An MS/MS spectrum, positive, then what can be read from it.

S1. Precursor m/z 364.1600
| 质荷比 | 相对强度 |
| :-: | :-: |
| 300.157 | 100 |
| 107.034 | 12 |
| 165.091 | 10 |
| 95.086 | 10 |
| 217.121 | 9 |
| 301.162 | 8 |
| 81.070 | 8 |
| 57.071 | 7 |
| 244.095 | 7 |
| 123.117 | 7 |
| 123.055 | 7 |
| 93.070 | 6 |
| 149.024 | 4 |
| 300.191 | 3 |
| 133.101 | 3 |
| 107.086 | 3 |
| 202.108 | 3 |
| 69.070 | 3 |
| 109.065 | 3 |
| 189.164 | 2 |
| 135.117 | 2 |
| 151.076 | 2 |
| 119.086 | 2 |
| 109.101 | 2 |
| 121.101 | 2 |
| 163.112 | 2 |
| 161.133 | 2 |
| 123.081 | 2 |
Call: Candidate ion formulas, none certain: C15H26NO9+ 0.77. Under C15H26NO9+: peaks explained: 165.091 C10H13O2+, 123.117 C9H15+, 107.034 C3H7O4+, 95.086 C7H11+, 93.070 C7H9+, 81.070 C6H9+, 57.071 C4H9+. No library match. RT 3.4 min.

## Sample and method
Organism or sample type: Homo sapiens
Acquired on: Q Exactive
Preparation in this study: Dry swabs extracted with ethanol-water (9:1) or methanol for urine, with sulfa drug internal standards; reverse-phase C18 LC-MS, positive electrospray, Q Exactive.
Material: urine
Extract: methanol
Method: C18 positive ESI, Q Exactive
Clinical group: healthy
Project: Amerindians UrbanizationGradient
Keywords: feces, urine, skin, urban
Accession: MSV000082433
